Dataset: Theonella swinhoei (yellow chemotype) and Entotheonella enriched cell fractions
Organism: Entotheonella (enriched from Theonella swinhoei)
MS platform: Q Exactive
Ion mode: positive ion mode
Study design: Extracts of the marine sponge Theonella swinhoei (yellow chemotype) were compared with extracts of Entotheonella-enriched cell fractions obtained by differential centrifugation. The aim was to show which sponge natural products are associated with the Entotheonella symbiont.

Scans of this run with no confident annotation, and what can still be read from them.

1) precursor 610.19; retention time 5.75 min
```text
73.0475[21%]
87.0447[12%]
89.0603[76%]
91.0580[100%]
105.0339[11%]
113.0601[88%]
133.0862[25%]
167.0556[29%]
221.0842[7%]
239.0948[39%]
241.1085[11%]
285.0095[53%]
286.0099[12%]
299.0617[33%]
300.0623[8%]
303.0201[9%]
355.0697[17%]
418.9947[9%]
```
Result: By mass alone: 113.0601 C6H9O2+, 89.0603 C4H9O2+, 87.0447 C4H7O2+.

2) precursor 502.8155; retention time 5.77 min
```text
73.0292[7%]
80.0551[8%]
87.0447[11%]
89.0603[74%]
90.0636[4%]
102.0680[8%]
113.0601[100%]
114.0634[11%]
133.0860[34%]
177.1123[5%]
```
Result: By mass alone: 113.0601 C6H9O2+, 89.0603 C4H9O2+, 87.0447 C4H7O2+, 73.0292 C3H5O2+.

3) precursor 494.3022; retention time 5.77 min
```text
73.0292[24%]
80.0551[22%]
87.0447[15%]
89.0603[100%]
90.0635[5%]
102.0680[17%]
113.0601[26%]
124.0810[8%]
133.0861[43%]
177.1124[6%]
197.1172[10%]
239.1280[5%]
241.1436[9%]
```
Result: By mass alone: 113.0601 C6H9O2+, 89.0603 C4H9O2+, 87.0447 C4H7O2+, 73.0292 C3H5O2+.

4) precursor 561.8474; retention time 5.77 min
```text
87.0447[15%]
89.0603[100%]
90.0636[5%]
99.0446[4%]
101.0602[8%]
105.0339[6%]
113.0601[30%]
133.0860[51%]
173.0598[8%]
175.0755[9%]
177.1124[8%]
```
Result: By mass alone: 113.0601 C6H9O2+, 101.0602 C5H9O2+, 89.0603 C4H9O2+, 87.0447 C4H7O2+.

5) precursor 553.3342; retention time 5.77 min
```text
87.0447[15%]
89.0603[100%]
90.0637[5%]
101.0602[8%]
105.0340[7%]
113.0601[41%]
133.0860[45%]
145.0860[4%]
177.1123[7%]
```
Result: By mass alone: 113.0601 C6H9O2+, 101.0602 C5H9O2+, 89.0603 C4H9O2+, 87.0447 C4H7O2+.

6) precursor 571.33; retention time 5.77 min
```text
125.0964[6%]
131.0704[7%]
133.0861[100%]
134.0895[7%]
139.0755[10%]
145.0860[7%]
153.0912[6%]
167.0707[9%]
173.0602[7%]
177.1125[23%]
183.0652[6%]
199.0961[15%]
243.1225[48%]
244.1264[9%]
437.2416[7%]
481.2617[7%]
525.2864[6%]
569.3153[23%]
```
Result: By mass alone: 131.0704 C6H11O3+, 125.0964 C8H13O+.

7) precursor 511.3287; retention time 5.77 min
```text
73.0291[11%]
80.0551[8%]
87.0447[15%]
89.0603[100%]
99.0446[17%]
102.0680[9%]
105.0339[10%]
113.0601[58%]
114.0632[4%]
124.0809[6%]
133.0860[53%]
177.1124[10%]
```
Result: By mass alone: 113.0601 C6H9O2+, 99.0446 C5H7O2+, 89.0603 C4H9O2+, 87.0447 C4H7O2+, 73.0291 C3H5O2+.

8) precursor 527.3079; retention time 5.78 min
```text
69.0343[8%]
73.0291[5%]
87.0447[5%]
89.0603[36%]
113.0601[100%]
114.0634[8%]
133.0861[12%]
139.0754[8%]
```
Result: By mass alone: 113.0601 C6H9O2+, 89.0603 C4H9O2+, 69.0343 C4H5O+.

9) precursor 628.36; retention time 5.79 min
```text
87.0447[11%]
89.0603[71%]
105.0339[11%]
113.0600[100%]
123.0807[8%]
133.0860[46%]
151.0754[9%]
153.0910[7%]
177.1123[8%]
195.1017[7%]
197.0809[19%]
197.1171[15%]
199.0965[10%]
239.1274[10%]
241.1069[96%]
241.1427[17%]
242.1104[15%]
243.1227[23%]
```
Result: By mass alone: 123.0807 C8H11O+, 113.0600 C6H9O2+, 89.0603 C4H9O2+, 87.0447 C4H7O2+.

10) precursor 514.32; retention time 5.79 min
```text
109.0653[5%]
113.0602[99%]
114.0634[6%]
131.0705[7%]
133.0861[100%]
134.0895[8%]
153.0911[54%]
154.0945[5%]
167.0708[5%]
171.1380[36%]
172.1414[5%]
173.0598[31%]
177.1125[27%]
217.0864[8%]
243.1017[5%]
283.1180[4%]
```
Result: By mass alone: 131.0705 C6H11O3+, 113.0602 C6H9O2+.

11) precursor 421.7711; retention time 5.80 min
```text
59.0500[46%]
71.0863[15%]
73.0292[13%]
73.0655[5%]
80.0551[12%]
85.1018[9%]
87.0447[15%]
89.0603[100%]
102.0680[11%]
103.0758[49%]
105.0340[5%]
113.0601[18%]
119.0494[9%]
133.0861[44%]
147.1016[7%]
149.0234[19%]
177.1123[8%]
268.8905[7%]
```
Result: By mass alone: 113.0601 C6H9O2+, 103.0758 C5H11O2+, 89.0603 C4H9O2+, 87.0447 C4H7O2+, 85.1018 C6H13+, 73.0655 C4H9O+, 73.0292 C3H5O2+, 71.0863 C5H11+, 59.0500 C3H7O+.

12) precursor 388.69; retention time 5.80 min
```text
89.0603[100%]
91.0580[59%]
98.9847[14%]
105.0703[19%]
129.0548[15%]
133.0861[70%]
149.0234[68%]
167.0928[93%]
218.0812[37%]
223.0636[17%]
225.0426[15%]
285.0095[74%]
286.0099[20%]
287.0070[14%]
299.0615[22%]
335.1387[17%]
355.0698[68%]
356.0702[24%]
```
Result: By mass alone: 129.0548 C6H9O3+, 105.0703 C8H9+, 89.0603 C4H9O2+.

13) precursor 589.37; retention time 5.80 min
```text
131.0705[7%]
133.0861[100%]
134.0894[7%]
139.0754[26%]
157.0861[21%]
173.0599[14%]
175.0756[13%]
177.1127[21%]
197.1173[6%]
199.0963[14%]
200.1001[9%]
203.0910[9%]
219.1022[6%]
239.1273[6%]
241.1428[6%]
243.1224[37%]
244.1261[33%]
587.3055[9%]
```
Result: By mass alone: 131.0705 C6H11O3+.

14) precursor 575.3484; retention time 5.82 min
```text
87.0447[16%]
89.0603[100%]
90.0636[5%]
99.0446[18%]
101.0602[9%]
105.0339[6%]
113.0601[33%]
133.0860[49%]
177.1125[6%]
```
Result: By mass alone: 113.0601 C6H9O2+, 101.0602 C5H9O2+, 99.0446 C5H7O2+, 89.0603 C4H9O2+, 87.0447 C4H7O2+.

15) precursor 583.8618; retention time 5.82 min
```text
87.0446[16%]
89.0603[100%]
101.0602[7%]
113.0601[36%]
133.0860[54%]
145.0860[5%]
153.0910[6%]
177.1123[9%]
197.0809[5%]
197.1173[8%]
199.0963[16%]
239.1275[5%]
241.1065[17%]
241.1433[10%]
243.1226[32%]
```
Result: By mass alone: 113.0601 C6H9O2+, 101.0602 C5H9O2+, 89.0603 C4H9O2+, 87.0446 C4H7O2+.

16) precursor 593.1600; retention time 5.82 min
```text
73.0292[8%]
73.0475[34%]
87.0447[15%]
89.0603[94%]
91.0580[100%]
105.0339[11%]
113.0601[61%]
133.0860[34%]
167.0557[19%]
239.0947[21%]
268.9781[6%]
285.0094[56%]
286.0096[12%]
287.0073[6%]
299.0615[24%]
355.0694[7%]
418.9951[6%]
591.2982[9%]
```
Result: By mass alone: 113.0601 C6H9O2+, 89.0603 C4H9O2+, 87.0447 C4H7O2+, 73.0292 C3H5O2+.

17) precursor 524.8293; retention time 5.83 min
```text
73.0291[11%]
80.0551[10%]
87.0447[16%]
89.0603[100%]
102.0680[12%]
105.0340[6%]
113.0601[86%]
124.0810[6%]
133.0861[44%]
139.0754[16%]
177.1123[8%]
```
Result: By mass alone: 113.0601 C6H9O2+, 89.0603 C4H9O2+, 87.0447 C4H7O2+, 73.0291 C3H5O2+.

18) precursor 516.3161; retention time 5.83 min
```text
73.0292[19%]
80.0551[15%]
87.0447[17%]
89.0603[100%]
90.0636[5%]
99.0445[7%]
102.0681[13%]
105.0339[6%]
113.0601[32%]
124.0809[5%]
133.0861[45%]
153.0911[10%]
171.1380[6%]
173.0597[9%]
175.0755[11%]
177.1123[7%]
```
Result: By mass alone: 113.0601 C6H9O2+, 99.0445 C5H7O2+, 89.0603 C4H9O2+, 87.0447 C4H7O2+, 73.0292 C3H5O2+.

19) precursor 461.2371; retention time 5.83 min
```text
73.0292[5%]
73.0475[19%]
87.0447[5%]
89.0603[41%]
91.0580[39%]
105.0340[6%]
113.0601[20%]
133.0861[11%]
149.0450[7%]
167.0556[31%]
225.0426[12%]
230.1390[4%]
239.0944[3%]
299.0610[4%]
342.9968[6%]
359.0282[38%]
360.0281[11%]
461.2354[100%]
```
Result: By mass alone: 149.0450 C5H9O5+, 113.0601 C6H9O2+, 89.0603 C4H9O2+, 87.0447 C4H7O2+, 73.0292 C3H5O2+.

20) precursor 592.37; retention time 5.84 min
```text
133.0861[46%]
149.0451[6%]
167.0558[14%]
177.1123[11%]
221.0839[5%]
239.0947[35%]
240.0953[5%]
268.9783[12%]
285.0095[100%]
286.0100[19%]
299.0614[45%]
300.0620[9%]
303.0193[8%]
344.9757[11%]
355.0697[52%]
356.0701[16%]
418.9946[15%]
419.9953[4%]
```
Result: Reads as siloxane background ion. Estimated probability 0.95.

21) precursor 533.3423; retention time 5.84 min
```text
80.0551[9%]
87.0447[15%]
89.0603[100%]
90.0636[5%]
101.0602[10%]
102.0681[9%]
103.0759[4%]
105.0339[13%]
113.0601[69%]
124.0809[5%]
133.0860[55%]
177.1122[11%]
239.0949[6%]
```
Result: By mass alone: 113.0601 C6H9O2+, 101.0602 C5H9O2+, 89.0603 C4H9O2+, 87.0447 C4H7O2+.

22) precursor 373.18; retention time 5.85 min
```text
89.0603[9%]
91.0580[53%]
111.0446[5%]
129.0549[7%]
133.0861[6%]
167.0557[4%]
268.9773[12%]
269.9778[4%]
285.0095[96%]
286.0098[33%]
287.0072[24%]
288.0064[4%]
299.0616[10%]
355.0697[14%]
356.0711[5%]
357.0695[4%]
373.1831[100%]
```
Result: By mass alone: 129.0549 C6H9O3+, 89.0603 C4H9O2+.

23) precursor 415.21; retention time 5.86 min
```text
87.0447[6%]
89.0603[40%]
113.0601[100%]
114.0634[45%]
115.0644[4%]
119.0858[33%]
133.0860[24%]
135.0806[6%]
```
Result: By mass alone: 119.0858 C9H11+, 113.0601 C6H9O2+, 89.0603 C4H9O2+, 87.0447 C4H7O2+.

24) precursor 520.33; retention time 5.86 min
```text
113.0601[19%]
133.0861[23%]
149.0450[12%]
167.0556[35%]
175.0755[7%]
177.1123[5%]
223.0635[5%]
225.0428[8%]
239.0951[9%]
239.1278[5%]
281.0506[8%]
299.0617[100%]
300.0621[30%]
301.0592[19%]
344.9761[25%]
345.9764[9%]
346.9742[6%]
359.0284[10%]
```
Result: Reads as siloxane background ion. Estimated probability 0.95.

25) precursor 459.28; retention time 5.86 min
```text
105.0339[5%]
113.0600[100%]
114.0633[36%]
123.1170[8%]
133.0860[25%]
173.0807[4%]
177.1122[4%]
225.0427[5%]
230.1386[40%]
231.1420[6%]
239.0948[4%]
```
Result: By mass alone: 123.1170 C9H15+, 113.0600 C6H9O2+.
